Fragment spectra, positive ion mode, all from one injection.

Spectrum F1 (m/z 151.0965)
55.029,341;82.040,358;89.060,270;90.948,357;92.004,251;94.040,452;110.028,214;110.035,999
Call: Best ion formula, uncertain: C6H15O4+. The spectrum may be mixed. It comes off at 23.0 min. CE 53.

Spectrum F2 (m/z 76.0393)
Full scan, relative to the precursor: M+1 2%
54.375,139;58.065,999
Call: The ion is C2H6NO2+. This scan alone may not settle the call. Some main peaks are unassigned, so the spectrum may be mixed. It comes off at 23.1 min. CE 53.

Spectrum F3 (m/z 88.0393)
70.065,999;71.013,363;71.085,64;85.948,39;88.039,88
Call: The ion is C3H6NO2+. The spectrum may be mixed. It comes off at 22.9 min. CE 53.

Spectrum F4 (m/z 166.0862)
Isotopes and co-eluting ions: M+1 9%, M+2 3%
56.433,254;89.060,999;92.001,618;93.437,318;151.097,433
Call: Best ion formula, uncertain: C9H12NO2+. Some main peaks are unassigned, so the spectrum may be mixed. It comes off at 23.0 min. CE 53.

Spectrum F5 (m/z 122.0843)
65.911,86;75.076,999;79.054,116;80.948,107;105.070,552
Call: Small ions: 79.054 C6H7+. No confident formula. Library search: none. The spectrum may be mixed. It comes off at 23.1 min. CE 53.

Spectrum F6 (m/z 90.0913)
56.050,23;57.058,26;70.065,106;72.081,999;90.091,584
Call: [M+H]+ of C4H11NO, probably Dimethylethanolamine, CN(C)CCO. Likely class: Organonitrogen compounds. (p = 0.77) The spectrum may be mixed. It comes off at 23.0 min. CE 53.
Peak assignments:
- 72.081 = C4H10N+
- 90.091 = precursor
Chance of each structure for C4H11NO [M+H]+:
- Dimethylethanolamine, CN(C)CCO: 77%
- other: 23%

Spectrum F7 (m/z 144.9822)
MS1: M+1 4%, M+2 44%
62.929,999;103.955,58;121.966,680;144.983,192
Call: Reads as inorganic or metal-containing ion. (p = 0.80). It comes off at 23.0 min. CE 53.

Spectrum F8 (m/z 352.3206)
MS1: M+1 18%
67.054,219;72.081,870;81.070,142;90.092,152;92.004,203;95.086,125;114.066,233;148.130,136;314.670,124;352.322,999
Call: Tentatively 2-(dimethylamino)ethyl (9Z,12Z)-octadeca-9,12-dienoate, CCCCCC=CCC=CCCCCCCCC(=O)OCCN(C)C or a related isomer (C22H41NO2, [M+H]+). Likely class: Fatty Acyls. (p = 0.52). It comes off at 23.0 min. CE 53.
Peak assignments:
- 67.054 = C5H7+
- 72.081 = C4H10N+
- 81.070 = C6H9+
- 90.092 = C4H12NO+
- 95.086 = C7H11+
- 352.322 = precursor
Chance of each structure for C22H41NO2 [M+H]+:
- 2-(dimethylamino)ethyl (9Z,12Z)-octadeca-9,12-dienoate, CCCCCC=CCC=CCCCCCCCC(=O)OCCN(C)C: 52%
- N-(1-hydroxybutan-2-yl)octadeca-9,12-dienamide, CCCCCC=CCC=CCCCCCCCC(=O)NC(CC)CO: 5%
- other: 43%

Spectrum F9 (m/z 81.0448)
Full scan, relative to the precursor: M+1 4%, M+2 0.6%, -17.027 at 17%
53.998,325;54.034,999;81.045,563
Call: C4H5N2+; most likely C4H4N2 as [M+H]+. No structure assigned. (p = 0.88). It comes off at 23.1 min. CE 53.
Peak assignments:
- 54.034 = C3H4N+
- 81.045 = precursor
Chance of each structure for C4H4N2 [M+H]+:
- Pyrimidine, c1cncnc1: 29%
- Pyridazine, c1ccnnc1: 7%
- Pyrazine, c1cnccn1: 7%
- other: 57%

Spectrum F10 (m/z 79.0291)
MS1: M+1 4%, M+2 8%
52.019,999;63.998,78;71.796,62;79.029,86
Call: C4H3N2+; most likely C4H2N2 as [M+H]+. No structure assigned. (p = 0.93). It comes off at 23.0 min. CE 53.
Peak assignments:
- 52.019 = C3H2N+
- 79.029 = precursor
Chance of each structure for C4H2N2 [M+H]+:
- fumaronitrile, N#CC=CC#N: 37%
- other: 63%

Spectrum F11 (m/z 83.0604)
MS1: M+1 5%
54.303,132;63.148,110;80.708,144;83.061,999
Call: The ion is C4H7N2+. This scan alone may not settle the call. It comes off at 23.1 min. CE 53.

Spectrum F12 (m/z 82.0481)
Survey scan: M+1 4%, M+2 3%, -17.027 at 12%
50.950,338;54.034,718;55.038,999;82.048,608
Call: The ion is C4H5N2+. The selected precursor is its M+1 isotope peak. It comes off at 23.0 min. CE 53.

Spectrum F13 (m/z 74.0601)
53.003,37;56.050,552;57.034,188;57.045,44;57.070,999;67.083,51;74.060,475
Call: The ion is C3H8NO+. This scan alone may not settle the call. The spectrum may be mixed. It comes off at 23.1 min. CE 53.

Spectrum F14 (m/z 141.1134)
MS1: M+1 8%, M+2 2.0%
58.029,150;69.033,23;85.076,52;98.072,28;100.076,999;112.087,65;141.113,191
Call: The ion is C6H13N4+. It comes off at 23.0 min. CE 53.

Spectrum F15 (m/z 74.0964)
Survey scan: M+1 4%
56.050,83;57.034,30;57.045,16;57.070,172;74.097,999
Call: The ion is C4H12N+. Likely class: Organonitrogen compounds. (p = 1.00). It comes off at 23.0 min. CE 53.
Peak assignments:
- 57.070 = C4H9+
- 74.097 = precursor

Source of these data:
Species: Mus musculus
Instrument: Thermo Q Exactive Orbitrap
Run details: material: duodenum intestinal content; dose: 3 µg per mouse; treatment: intracerebroventricular leptin; time: 4 h after injection; chromatography: HILIC; Merck SeQuant ZIC-HILIC (150 x 2.1 mm, 5 µm); sample source: Intestinal content
Study: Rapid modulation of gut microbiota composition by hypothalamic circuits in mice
